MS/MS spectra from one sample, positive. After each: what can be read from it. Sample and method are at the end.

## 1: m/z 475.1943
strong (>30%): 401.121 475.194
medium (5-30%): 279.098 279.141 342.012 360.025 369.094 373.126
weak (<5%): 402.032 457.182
Best ion formula, uncertain: C23H32NaO9+. Confidence 0.79. tR 6.7 min.
Peak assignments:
  m/z 373.126 C18H22NaO7+
  m/z 401.121 C19H22NaO8+ (loss of C4H10O)
  m/z 457.182 C23H30NaO8+ (loss of H2O)
  m/z 475.194 precursor

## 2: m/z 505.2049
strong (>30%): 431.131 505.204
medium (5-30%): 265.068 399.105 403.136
Best ion formula, uncertain: C24H34NaO10+. A better scan would help confirm this. Confidence 0.82. tR 6.7 min.
Peak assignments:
  m/z 265.068 C11H14NaO6+
  m/z 403.136 C19H24NaO8+
  m/z 431.131 C20H24NaO9+ (loss of C4H10O)
  m/z 505.204 precursor

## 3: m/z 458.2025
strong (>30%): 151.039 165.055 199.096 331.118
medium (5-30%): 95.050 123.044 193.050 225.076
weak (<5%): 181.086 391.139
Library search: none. Ranked ion formulas (unconfirmed): C21H32NO10+, score 0.85. Top candidate: [M+NH4]+ of C21H28O10. Under C21H32NO10+: peaks explained: 391.139 C20H23O8+, 331.118 C18H19O6+, 225.076 C11H13O5+, 199.096 C10H15O4+, 193.050 C10H9O4+, 181.086 C10H13O3+, 165.055 C9H9O3+, 151.039 C8H7O3+, 123.044 C7H7O2+, 95.050 C6H7O+. tR 6.8 min.

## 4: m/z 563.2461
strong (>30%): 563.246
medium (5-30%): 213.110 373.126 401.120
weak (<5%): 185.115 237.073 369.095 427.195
Likely formula C27H40O11 ([M+Na]+, ion C27H40NaO11+). Confidence 0.82. tR 7.0 min.
Peak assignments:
  m/z 185.115 C8H18NaO3+
  m/z 213.110 C9H18NaO4+
  m/z 237.073 C10H14NaO5+
  m/z 373.126 C18H22NaO7+
  m/z 401.120 C19H22NaO8+
  m/z 563.246 precursor

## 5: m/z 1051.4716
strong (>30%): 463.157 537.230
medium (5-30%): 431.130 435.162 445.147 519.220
Best ion formula, uncertain: C50H76NaO22+. Confidence 0.90. tR 7.1 min.
Peak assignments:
  m/z 431.130 C20H24NaO9+
  m/z 435.162 C20H28NaO9+
  m/z 445.147 C21H26NaO9+
  m/z 463.157 C21H28NaO10+
  m/z 519.220 C25H36NaO10+

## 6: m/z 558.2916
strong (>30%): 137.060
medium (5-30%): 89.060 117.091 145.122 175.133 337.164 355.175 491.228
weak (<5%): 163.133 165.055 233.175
Likely formula C27H40O11 ([M+NH4]+, ion C27H44NO11+). Another ion of the same compound would help confirm this. Confidence 0.75. tR 7.1 min.
Peak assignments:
  m/z 89.060 C4H9O2+
  m/z 117.091 C6H13O2+
  m/z 145.122 C8H17O2+
  m/z 163.133 C8H19O3+
  m/z 165.055 C9H9O3+
  m/z 175.133 C9H19O3+
  m/z 233.175 C12H25O4+
  m/z 337.164 C18H25O6+
  m/z 355.175 C18H27O7+
  m/z 491.228 C26H35O9+ (loss of CH9NO2)

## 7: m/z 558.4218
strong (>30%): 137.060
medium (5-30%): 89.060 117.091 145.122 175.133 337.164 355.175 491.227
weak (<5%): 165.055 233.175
[M+NH4]+ of C27H56O10: PPG (9), CC(O)COC(C)COC(C)COC(C)COC(C)COC(C)COC(C)COC(C)COC(C)CO. A better scan would help confirm this. Confidence 0.91. tR 7.1 min.
Peak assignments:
  m/z 89.060 C4H9O2+
  m/z 117.091 C6H13O2+
  m/z 145.122 C8H17O2+
  m/z 165.055 C9H9O3+
  m/z 175.133 C9H19O3+
  m/z 233.175 C12H25O4+
Structure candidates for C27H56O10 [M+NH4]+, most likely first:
  PPG (9), CC(O)COC(C)COC(C)COC(C)COC(C)COC(C)COC(C)COC(C)COC(C)CO 91%
  other 9%

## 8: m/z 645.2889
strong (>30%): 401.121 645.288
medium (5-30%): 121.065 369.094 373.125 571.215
Best ion formula, uncertain: C32H46NaO12+. Another ion of the same compound would help confirm this. Confidence 0.86. tR 7.2 min.
Peak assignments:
  m/z 121.065 C8H9O+
  m/z 369.094 C18H18NaO7+
  m/z 373.125 C18H22NaO7+
  m/z 401.121 C19H22NaO8+
  m/z 571.215 C28H36NaO11+ (loss of C4H10O)
  m/z 645.288 precursor

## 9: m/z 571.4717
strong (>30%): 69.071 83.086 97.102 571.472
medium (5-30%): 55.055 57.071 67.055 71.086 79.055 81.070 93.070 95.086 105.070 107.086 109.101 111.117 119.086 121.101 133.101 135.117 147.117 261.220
Best ion formula, uncertain: C37H63O4+. tR 7.4 min.
Peak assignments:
  m/z 55.055 C4H7+
  m/z 57.071 C4H9+
  m/z 67.055 C5H7+
  m/z 69.071 C5H9+
  m/z 71.086 C5H11+
  m/z 79.055 C6H7+
  m/z 81.070 C6H9+
  m/z 83.086 C6H11+
  m/z 93.070 C7H9+
  m/z 95.086 C7H11+
  m/z 97.102 C7H13+
  m/z 105.070 C8H9+
  m/z 107.086 C8H11+
  m/z 109.101 C8H13+
  m/z 111.117 C8H15+
  m/z 119.086 C9H11+
  m/z 121.101 C9H13+
  m/z 133.101 C10H13+
  m/z 135.117 C10H15+
  m/z 147.117 C11H15+
  m/z 261.220 C18H29O+
  m/z 571.472 precursor

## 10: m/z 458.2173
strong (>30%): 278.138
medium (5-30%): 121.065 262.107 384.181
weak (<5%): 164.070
Best ion formula, uncertain: C25H32NO7+. A better scan would help confirm this. Confidence 0.75. tR 7.5 min.
Peak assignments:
  m/z 121.065 C8H9O+
  m/z 164.070 C9H10NO2+
  m/z 262.107 C14H16NO4+
  m/z 278.138 C15H20NO4+
  m/z 384.181 C22H26NO5+ (loss of C3H6O2)

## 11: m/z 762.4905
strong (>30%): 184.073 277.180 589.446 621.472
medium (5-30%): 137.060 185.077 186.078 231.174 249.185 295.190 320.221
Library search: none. No confident formula. Precursor loses C2H8NO4P to 621.472. tR 7.6 min.

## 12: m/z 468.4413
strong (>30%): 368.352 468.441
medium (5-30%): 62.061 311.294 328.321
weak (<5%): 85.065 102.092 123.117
[M+H]+ of C29H57NO3; probably CCCCCCCCCCCCCCCCCC(=O)OCCN1C(C)(C)CC(O)CC1(C)C or a near isomer. Likely class: Fatty Acyls. Confidence 0.71. tR 7.7 min.
Peak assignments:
  m/z 62.061 C2H8NO+
  m/z 85.065 C5H9O+
  m/z 102.092 C5H12NO+
  m/z 123.117 C9H15+
  m/z 311.294 C20H39O2+
  m/z 328.321 C20H42NO2+
  m/z 368.352 C23H46NO2+
  m/z 468.441 precursor
Structure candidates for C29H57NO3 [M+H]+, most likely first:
  CCCCCCCCCCCCCCCCCC(=O)OCCN1C(C)(C)CC(O)CC1(C)C 71%
  other 29%

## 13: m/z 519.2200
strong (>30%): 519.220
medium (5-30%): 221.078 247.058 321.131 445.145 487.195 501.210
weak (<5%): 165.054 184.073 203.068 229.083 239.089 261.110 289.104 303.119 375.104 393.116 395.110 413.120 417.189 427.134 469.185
Likely formula C25H36O10 ([M+Na]+, ion C25H36NaO10+). Confidence 0.98. tR 7.7 min.
Peak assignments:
  m/z 165.054 C9H9O3+
  m/z 203.068 C10H12NaO3+
  m/z 221.078 C10H14NaO4+
  m/z 229.083 C12H14NaO3+
  m/z 239.089 C10H16NaO5+
  m/z 247.058 C11H12NaO5+
  m/z 261.110 C13H18NaO4+
  m/z 289.104 C14H18NaO5+
  m/z 321.131 C15H22NaO6+
  m/z 375.104 C17H20NaO8+
  m/z 393.116 C17H22NaO9+
  m/z 417.189 C21H30NaO7+
  m/z 501.210 C25H34NaO9+ (loss of H2O)
  m/z 519.220 precursor

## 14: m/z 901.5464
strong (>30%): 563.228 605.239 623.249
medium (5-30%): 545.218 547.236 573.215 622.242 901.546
Best ion formula, uncertain: C55H73N4O7+. Confidence 0.64. tR 7.8 min.
Peak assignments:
  m/z 545.218 C33H29N4O4+
  m/z 563.228 C33H31N4O5+
  m/z 605.239 C35H33N4O6+
  m/z 622.242 C35H34N4O7+•
  m/z 623.249 C35H35N4O7+
  m/z 901.546 precursor
Structure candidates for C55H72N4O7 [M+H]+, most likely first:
  C=CC1=C(C)C2=NC1=CC1=NC(=C(CC)C1=CO)C=c1[nH]c3c(c1C)C(=O)C(O)(C(=O)OC)C=3C1=NC(=C2)C(C)C1CCC(=O)OCC=C(C)CCCC(C)CCCC(C)CCCC(C)C 50%
  other 50%

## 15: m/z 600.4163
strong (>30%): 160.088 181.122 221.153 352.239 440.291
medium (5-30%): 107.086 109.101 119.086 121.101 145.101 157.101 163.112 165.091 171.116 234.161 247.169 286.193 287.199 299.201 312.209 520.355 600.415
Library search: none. No confident formula. Low-mass fragments fit 171.116 C13H15+, 165.091 C10H13O2+, 163.112 C11H15O+, 157.101 C12H13+, 145.101 C11H13+, 121.101 C9H13+, 119.086 C9H11+, 109.101 C8H13+, 107.086 C8H11+. tR 7.8 min.

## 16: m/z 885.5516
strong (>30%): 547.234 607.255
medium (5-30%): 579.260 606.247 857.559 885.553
[M+H]+ of C55H72N4O6; a weak lead is Pheophytin-b, C=Cc1c(C)c2cc3nc(c4c5[nH]c(cc6nc(cc1[nH]2)C(C=O)=C6CC)c(C)c5C(=O)C4C(=O)OC)C(CCC(=O)OCC=C(C)CCCC(C)CCCC(C)CCCC(C)C)C3C or something close to it. Likely class: Tetrapyrroles and derivatives. Confidence 0.67. tR 7.9 min.
Peak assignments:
  m/z 547.234 C33H31N4O4+
  m/z 579.260 C34H35N4O5+
  m/z 606.247 C35H34N4O6+•
  m/z 607.255 C35H35N4O6+
  m/z 857.559 C54H73N4O5+ (loss of CO)
  m/z 885.553 precursor
Structure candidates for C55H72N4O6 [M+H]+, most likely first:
  Pheophytin-b, C=Cc1c(C)c2cc3nc(c4c5[nH]c(cc6nc(cc1[nH]2)C(C=O)=C6CC)c(C)c5C(=O)C4C(=O)OC)C(CCC(=O)OCC=C(C)CCCC(C)CCCC(C)CCCC(C)C)C3C 67%
  other 33%

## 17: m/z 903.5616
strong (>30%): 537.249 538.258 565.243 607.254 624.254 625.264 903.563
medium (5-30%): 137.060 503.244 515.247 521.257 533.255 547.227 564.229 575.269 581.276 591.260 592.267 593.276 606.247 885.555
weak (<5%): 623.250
[M+H]+ of C55H74N4O7; a weak lead is C=Cc1c(C)c2cc3nc(c4c5nc(cc6[nH]c(cc1[nH]2)c(C)c6CC)C(C)=C5C(=O)OC4(O)C(=O)OC)C(CCC(=O)OCC=C(C)CCCC(C)CCCC(C)CCCC(C)C)C3C or something close to it. Confidence 0.60. tR 8.0 min.
Peak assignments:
  m/z 533.255 C33H33N4O3+
  m/z 537.249 C32H33N4O4+
  m/z 538.258 C34H36NO5+
  m/z 565.243 C33H33N4O5+
  m/z 581.276 C34H37N4O5+
  m/z 591.260 C35H35N4O5+
  m/z 593.276 C35H37N4O5+
  m/z 607.254 C35H35N4O6+
  m/z 623.250 C35H35N4O7+
  m/z 625.264 C35H37N4O7+
  m/z 885.555 C55H73N4O6+ (loss of H2O)
  m/z 903.563 precursor
Structure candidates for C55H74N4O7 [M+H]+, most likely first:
  C=Cc1c(C)c2cc3nc(c4c5nc(cc6[nH]c(cc1[nH]2)c(C)c6CC)C(C)=C5C(=O)OC4(O)C(=O)OC)C(CCC(=O)OCC=C(C)CCCC(C)CCCC(C)CCCC(C)C)C3C 60%
  other 40%

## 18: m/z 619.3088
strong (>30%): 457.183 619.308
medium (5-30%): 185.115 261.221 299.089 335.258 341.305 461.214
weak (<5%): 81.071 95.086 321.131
Likely formula C31H48O11 ([M+Na]+, ion C31H48NaO11+). A better scan would help confirm this. Confidence 0.72. tR 8.1 min.
Peak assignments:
  m/z 81.071 C6H9+
  m/z 95.086 C7H11+
  m/z 185.115 C8H18NaO3+
  m/z 261.221 C18H29O+
  m/z 299.089 C15H16NaO5+
  m/z 321.131 C15H22NaO6+
  m/z 335.258 C21H35O3+
  m/z 341.305 C21H41O3+
  m/z 457.183 C23H30NaO8+
  m/z 461.214 C23H34NaO8+
  m/z 619.308 precursor

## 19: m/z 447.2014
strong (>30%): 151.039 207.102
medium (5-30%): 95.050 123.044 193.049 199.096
Likely formula C24H30O8 ([M+H]+, ion C24H31O8+). Confidence 0.73. tR 8.1 min.
Peak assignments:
  m/z 95.050 C6H7O+
  m/z 123.044 C7H7O2+
  m/z 151.039 C8H7O3+
  m/z 193.049 C10H9O4+
  m/z 199.096 C10H15O4+
  m/z 207.102 C12H15O3+

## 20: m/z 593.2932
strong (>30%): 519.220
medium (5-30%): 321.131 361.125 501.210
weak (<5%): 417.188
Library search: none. No confident formula. tR 8.1 min.

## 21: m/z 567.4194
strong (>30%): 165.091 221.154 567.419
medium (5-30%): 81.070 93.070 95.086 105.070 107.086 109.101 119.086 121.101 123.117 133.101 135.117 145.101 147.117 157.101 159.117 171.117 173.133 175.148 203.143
Likely formula C40H54O2 ([M+H]+, ion C40H55O2+). Likely class: Prenol lipids. Confidence 0.80. tR 8.2 min.
Peak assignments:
  m/z 81.070 C6H9+
  m/z 93.070 C7H9+
  m/z 95.086 C7H11+
  m/z 105.070 C8H9+
  m/z 107.086 C8H11+
  m/z 109.101 C8H13+
  m/z 119.086 C9H11+
  m/z 121.101 C9H13+
  m/z 123.117 C9H15+
  m/z 133.101 C10H13+
  m/z 135.117 C10H15+
  m/z 145.101 C11H13+
  m/z 147.117 C11H15+
  m/z 157.101 C12H13+
  m/z 159.117 C12H15+
  m/z 165.091 C10H13O2+
  m/z 171.117 C13H15+
  m/z 173.133 C13H17+
  m/z 175.148 C13H19+
  m/z 203.143 C14H19O+
  m/z 221.154 C14H21O2+
  m/z 567.419 precursor
Structure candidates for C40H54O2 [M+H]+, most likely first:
  Diatoxanthin, CC(C#CC1=C(C)CC(O)CC1(C)C)=CC=CC(C)=CC=CC=C(C)C=CC=C(C)C=CC1=C(C)CC(O)CC1(C)C 7%
  CC(C#CC1=C(C)CCCC1(C)C)=CC=CC(C)=CC=CC=C(C)C=CC=C(C)C=CC12OC(CC1(C)C)CC2(C)O (in silico) 3%
  other 90%

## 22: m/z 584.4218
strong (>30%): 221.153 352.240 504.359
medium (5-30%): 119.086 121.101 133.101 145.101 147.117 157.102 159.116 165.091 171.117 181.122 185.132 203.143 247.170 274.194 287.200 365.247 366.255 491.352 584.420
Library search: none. No confident formula. Low-mass fragments fit 171.117 C13H15+, 165.091 C10H13O2+, 157.102 C12H13+, 147.117 C11H15+, 145.101 C11H13+, 133.101 C10H13+, 121.101 C9H13+, 119.086 C9H11+. tR 8.3 min.

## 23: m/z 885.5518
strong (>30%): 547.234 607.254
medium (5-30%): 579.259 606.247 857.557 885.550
[M+H]+ of C55H72N4O6; a weak lead is Pheophytin-b, C=Cc1c(C)c2cc3nc(c4c5[nH]c(cc6nc(cc1[nH]2)C(C=O)=C6CC)c(C)c5C(=O)C4C(=O)OC)C(CCC(=O)OCC=C(C)CCCC(C)CCCC(C)CCCC(C)C)C3C or something close to it. Confidence 0.67. tR 8.4 min.
Peak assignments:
  m/z 547.234 C33H31N4O4+
  m/z 579.259 C34H35N4O5+
  m/z 606.247 C35H34N4O6+•
  m/z 607.254 C35H35N4O6+
  m/z 857.557 C54H73N4O5+ (loss of CO)
  m/z 885.550 precursor
Structure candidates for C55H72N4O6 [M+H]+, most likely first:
  Pheophytin-b, C=Cc1c(C)c2cc3nc(c4c5[nH]c(cc6nc(cc1[nH]2)C(C=O)=C6CC)c(C)c5C(=O)C4C(=O)OC)C(CCC(=O)OCC=C(C)CCCC(C)CCCC(C)CCCC(C)C)C3C 67%
  other 33%

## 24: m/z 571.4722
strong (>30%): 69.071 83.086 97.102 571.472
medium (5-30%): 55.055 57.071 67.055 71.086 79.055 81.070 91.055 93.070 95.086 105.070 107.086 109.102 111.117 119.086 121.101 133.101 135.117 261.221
Best ion formula, uncertain: C37H63O4+. tR 8.5 min.
Peak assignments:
  m/z 55.055 C4H7+
  m/z 57.071 C4H9+
  m/z 67.055 C5H7+
  m/z 69.071 C5H9+
  m/z 71.086 C5H11+
  m/z 79.055 C6H7+
  m/z 81.070 C6H9+
  m/z 83.086 C6H11+
  m/z 91.055 C7H7+
  m/z 93.070 C7H9+
  m/z 95.086 C7H11+
  m/z 97.102 C7H13+
  m/z 105.070 C8H9+
  m/z 107.086 C8H11+
  m/z 109.102 C8H13+
  m/z 111.117 C8H15+
  m/z 119.086 C9H11+
  m/z 121.101 C9H13+
  m/z 133.101 C10H13+
  m/z 135.117 C10H15+
  m/z 261.221 C18H29O+
  m/z 571.472 precursor

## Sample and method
Organism or sample type: Olea europaea
Instrument: Orbitrap Fusion
Sample: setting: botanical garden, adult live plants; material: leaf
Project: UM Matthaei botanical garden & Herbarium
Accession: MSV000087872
